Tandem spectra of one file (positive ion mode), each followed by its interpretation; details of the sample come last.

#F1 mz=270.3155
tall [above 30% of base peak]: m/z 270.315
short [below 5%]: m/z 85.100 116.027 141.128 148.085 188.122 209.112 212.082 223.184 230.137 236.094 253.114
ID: Ion formula C18H40N+; adduct and structure open. Eluted at 9.8 min.

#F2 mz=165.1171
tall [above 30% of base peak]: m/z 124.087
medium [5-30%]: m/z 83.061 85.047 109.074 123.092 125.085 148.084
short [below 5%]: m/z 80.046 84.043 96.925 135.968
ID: No confident match or formula. Eluted at 10.1 min.

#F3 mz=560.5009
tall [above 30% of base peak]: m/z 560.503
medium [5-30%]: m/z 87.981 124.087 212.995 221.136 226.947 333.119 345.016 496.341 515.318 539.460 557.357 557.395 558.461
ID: Ion formula probably C36H66NO3+. A better scan would help confirm this. Eluted at 9.9 min.

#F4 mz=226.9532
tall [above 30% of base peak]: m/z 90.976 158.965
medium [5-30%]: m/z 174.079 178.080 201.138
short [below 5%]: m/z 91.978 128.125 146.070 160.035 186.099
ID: Reads as inorganic or metal-containing ion. Confidence 0.80. Eluted at 10.4 min.

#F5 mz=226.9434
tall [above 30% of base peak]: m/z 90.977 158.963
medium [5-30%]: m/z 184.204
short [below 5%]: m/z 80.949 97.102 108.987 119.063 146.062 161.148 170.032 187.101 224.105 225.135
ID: Reads as inorganic or metal-containing ion. A better scan would help confirm this. Confidence 0.78. Eluted at 10.3 min.

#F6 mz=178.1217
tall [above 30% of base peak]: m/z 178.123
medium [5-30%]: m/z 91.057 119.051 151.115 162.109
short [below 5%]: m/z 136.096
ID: Ion formula probably C11H16NO+. Eluted at 9.8 min.

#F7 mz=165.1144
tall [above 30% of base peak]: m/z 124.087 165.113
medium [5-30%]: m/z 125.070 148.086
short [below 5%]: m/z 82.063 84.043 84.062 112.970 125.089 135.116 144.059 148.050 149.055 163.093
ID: Ion formula probably C8H13N4+. A better scan would help confirm this. Confidence 0.81. Eluted at 9.9 min.
Peak assignments: 124.087 C6H10N3+ (C2H3N lost) | 148.086 C8H10N3+ (NH3 lost) | 165.113 C8H13N4+ precursor

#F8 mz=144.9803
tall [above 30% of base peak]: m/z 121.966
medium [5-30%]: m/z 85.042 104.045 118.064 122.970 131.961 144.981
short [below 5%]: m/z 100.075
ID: Reads as inorganic or metal-containing ion. Confidence 0.80. Eluted at 9.7 min.

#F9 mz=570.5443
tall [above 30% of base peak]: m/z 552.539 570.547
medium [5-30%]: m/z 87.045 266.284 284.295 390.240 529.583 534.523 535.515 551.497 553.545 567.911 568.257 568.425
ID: Ion formula probably C35H72NO4+. Eluted at 9.6 min.

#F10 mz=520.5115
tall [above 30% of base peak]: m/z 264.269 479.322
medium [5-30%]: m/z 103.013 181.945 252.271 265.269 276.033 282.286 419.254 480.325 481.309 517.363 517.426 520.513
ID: Ion formula probably C34H66NO2+. Eluted at 9.9 min.

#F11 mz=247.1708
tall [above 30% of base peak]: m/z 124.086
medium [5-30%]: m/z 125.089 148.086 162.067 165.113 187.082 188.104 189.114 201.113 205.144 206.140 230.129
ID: Ion formula probably C16H23O2+. A better scan would help confirm this. Much of the strong signal is not assigned to this ion. Eluted at 9.5 min.

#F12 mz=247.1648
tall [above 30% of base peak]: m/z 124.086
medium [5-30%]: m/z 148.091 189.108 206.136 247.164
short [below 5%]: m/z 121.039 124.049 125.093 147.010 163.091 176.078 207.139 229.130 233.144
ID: Ion formula probably C12H19N6+. A better scan would help confirm this. Confidence 0.88. Eluted at 9.9 min.
Peak assignments: 124.086 C6H10N3+ | 247.164 C12H19N6+ precursor

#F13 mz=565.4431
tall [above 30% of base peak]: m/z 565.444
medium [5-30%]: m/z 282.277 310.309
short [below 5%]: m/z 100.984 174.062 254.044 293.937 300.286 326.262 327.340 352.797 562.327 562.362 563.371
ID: Ion formula probably C32H62NaO6+. Another ion of the same compound would help confirm this. Eluted at 9.7 min.

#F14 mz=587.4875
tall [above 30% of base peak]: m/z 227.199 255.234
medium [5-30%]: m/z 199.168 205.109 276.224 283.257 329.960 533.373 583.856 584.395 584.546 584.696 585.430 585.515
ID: Ion formula probably C34H67O7+. A better scan would help confirm this. Eluted at 9.7 min.

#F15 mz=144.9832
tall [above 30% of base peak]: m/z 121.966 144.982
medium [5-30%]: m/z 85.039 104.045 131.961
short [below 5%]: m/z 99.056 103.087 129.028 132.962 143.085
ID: Ion formula probably C5H2N2NaS+. A better scan would help confirm this. Much of the strong signal is not assigned to this ion. Eluted at 9.8 min.

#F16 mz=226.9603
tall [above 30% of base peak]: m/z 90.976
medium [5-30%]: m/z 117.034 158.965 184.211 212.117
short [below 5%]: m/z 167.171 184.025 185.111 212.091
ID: Reads as inorganic or metal-containing ion. A better scan would help confirm this. Confidence 0.61. Eluted at 10.2 min.

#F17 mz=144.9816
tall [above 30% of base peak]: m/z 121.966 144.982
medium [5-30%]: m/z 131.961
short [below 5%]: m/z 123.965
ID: Reads as inorganic or metal-containing ion. Confidence 0.80. Eluted at 10.3 min.

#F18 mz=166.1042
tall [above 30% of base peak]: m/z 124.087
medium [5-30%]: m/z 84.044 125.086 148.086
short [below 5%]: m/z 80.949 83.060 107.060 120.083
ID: Not annotated. Eluted at 9.6 min.

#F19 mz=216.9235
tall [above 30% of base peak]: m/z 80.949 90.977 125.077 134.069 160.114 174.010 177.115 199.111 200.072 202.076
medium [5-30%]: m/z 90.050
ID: Probably not a sample metabolite as such: salt cluster ion, C2O2ClF3Na3+. A better scan would help confirm this. Confidence 0.95. Eluted at 10.1 min.

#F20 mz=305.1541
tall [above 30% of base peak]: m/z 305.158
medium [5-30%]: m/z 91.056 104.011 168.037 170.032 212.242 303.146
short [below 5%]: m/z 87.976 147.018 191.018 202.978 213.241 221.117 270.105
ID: Ion formula probably C16H22ClN4+. A better scan would help confirm this. Eluted at 10.2 min.

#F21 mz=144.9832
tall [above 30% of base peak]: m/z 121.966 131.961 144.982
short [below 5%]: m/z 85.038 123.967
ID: Reads as inorganic or metal-containing ion. Confidence 0.80. Eluted at 10.4 min.

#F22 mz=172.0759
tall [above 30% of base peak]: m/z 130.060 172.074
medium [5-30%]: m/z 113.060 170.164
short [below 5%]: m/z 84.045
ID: Ion formula probably C11H10NO+. A better scan would help confirm this. Much of the strong signal is not assigned to this ion. Eluted at 9.6 min.

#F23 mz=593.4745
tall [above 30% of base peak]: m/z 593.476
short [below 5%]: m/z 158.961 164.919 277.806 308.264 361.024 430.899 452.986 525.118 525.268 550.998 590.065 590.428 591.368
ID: Ion formula probably C36H65O6+. A better scan would help confirm this. Eluted at 10.3 min.

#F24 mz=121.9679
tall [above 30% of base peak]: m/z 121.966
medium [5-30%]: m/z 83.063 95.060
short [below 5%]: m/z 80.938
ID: Reads as inorganic or metal-containing ion. A better scan would help confirm this. Confidence 0.72. Eluted at 10.2 min.

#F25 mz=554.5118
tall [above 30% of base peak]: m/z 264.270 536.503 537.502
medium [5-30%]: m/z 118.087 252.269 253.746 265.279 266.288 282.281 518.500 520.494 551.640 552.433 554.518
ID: Ion formula probably C34H68NO4+. Eluted at 9.5 min.

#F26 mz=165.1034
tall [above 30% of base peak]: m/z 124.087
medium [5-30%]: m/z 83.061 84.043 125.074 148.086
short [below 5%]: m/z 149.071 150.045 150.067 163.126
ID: Low-mass fragments fit 83.061 C4H7N2+. Eluted at 10.0 min.

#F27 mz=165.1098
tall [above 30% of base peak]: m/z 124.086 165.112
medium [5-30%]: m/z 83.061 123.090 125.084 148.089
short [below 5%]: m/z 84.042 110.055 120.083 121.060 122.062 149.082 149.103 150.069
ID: Ion formula probably C6H14N4Na+. This spectrum alone may not be enough to confirm it. Confidence 0.71. Eluted at 10.0 min.
Peak assignments: 83.061 C4H7N2+ (C2H7N2Na lost) | 124.086 C6H10N3+ (H4NNa lost) | 165.112 C6H14N4Na+ precursor

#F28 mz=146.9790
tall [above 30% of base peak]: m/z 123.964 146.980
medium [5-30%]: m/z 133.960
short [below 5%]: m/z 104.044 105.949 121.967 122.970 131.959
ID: Reads as inorganic or metal-containing ion. Confidence 0.80. Eluted at 10.4 min.

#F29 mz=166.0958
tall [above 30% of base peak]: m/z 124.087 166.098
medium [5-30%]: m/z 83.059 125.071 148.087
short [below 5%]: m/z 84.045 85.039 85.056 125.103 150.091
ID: Low-mass fragments fit 125.071 C6H9N2O+, 83.059 C4H7N2+. Eluted at 9.6 min.

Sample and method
Organism or sample type: Homo sapiens
Mass spectrometer: maXis impact HD
Study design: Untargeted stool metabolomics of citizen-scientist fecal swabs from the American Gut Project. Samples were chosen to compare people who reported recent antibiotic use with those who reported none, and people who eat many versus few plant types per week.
Extract: 90% ethanol-water
Method: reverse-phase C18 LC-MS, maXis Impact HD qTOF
Material: stool (fecal swab)
Data set: American Gut Phase 1 - Metabolomics
Repository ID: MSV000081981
